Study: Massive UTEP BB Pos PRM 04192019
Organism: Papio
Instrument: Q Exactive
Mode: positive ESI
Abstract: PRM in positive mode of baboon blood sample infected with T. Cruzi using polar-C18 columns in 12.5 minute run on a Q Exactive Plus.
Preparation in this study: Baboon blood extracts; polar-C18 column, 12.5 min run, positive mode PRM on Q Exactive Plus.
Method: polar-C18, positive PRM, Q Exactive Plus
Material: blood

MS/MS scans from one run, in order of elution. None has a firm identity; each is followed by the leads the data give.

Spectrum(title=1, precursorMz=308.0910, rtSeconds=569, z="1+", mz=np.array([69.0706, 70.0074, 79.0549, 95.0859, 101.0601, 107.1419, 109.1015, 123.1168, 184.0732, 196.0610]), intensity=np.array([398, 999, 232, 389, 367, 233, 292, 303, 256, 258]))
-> Best ion formula, uncertain: C18H14NO4+. A better scan would help confirm this.

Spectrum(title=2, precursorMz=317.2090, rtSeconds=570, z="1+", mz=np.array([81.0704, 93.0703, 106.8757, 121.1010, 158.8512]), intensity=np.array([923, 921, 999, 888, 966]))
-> Best ion formula, uncertain: C20H29O3+. This spectrum alone may not be enough to confirm it. Estimated probability 0.57.
Peak formulas, by exact mass: 81.0704 = C6H9+; 93.0703 = C7H9+; 121.1010 = C9H13+

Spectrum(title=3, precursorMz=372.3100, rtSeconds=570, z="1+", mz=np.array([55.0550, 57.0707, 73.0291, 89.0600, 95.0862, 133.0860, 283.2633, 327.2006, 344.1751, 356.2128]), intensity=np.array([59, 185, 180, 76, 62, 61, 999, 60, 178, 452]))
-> Best ion formula, uncertain: C21H42NO4+. A better scan would help confirm this. Estimated probability 0.70.
Peak formulas, by exact mass: 55.0550 = C4H7+; 57.0707 = C4H9+; 73.0291 = C3H5O2+; 95.0862 = C7H11+; 283.2633 = C18H35O2+

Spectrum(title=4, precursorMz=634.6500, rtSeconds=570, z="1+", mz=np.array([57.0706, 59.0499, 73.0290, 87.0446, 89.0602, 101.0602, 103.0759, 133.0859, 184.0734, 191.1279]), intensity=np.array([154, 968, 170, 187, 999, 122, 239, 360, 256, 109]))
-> Small ions: 89.0602 C4H9O2+, 87.0446 C4H7O2+, 73.0290 C3H5O2+, 59.0499 C3H7O+, 57.0706 C4H9+.

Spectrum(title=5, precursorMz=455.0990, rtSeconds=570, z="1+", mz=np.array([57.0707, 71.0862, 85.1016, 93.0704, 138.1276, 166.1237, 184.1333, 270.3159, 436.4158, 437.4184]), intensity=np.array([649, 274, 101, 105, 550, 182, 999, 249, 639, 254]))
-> Small ions: 93.0704 C7H9+, 85.1016 C6H13+, 71.0862 C5H11+, 57.0707 C4H9+.

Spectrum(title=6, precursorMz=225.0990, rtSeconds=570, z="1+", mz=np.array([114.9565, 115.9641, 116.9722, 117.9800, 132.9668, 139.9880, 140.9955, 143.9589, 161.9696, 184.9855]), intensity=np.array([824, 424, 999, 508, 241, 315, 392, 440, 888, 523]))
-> Likely inorganic or metal-containing ion. A better scan would help confirm this. Estimated probability 0.78.

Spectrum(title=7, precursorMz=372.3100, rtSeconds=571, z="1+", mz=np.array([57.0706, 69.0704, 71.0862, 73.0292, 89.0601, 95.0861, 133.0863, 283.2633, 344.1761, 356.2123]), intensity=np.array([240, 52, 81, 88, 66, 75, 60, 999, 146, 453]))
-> Best ion formula, uncertain: C21H42NO4+. A better scan would help confirm this. Estimated probability 0.70.
Peak formulas, by exact mass: 57.0706 = C4H9+; 69.0704 = C5H9+; 71.0862 = C5H11+; 73.0292 = C3H5O2+; 95.0861 = C7H11+; 283.2633 = C18H35O2+

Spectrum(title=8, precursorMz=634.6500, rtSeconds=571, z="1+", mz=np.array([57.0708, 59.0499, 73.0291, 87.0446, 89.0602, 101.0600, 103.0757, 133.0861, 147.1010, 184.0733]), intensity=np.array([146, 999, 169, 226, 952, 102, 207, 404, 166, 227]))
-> Small ions: 89.0602 C4H9O2+, 87.0446 C4H7O2+, 73.0291 C3H5O2+, 59.0499 C3H7O+, 57.0708 C4H9+.

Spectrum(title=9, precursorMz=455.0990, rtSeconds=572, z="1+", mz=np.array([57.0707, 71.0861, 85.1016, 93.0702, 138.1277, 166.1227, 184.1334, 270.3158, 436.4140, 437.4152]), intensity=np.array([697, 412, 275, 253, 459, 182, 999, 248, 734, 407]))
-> Small ions: 93.0702 C7H9+, 85.1016 C6H13+, 71.0861 C5H11+, 57.0707 C4H9+.

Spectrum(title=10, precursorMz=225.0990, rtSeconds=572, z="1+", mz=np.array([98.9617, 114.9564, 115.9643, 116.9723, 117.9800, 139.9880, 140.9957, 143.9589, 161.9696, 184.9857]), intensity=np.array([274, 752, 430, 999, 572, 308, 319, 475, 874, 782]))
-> Likely inorganic or metal-containing ion. A better scan would help confirm this. Estimated probability 0.78.

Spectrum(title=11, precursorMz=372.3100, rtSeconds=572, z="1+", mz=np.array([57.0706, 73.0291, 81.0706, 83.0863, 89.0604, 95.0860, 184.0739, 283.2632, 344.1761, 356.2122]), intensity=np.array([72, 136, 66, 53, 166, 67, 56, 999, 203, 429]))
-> Best ion formula, uncertain: C21H42NO4+. A better scan would help confirm this. Estimated probability 0.70.
Peak formulas, by exact mass: 57.0706 = C4H9+; 73.0291 = C3H5O2+; 81.0706 = C6H9+; 83.0863 = C6H11+; 95.0860 = C7H11+; 283.2632 = C18H35O2+

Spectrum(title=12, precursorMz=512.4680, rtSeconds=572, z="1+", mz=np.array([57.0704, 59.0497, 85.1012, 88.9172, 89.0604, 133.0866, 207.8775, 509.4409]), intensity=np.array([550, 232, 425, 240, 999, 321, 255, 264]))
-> Best ion formula, uncertain: C31H62NO4+. Estimated probability 0.52.
Peak formulas, by exact mass: 57.0704 = C4H9+; 59.0497 = C3H7O+; 85.1012 = C6H13+

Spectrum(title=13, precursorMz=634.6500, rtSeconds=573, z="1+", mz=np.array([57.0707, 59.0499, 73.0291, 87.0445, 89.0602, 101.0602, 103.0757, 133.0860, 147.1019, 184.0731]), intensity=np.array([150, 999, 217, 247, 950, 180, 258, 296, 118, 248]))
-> Small ions: 89.0602 C4H9O2+, 87.0445 C4H7O2+, 73.0291 C3H5O2+, 59.0499 C3H7O+, 57.0707 C4H9+.

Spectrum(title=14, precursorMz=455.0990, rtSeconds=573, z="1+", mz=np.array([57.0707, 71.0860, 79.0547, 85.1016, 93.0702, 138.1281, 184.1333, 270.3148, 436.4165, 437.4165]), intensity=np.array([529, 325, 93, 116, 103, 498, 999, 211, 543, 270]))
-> Small ions: 138.1281 C9H16N+, 93.0702 C7H9+, 85.1016 C6H13+, 79.0547 C6H7+, 71.0860 C5H11+, 57.0707 C4H9+.

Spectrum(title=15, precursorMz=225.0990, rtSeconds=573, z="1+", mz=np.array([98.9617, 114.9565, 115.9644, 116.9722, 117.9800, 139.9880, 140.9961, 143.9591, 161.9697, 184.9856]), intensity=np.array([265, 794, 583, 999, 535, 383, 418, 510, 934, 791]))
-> Likely inorganic or metal-containing ion. A better scan would help confirm this. Estimated probability 0.78.
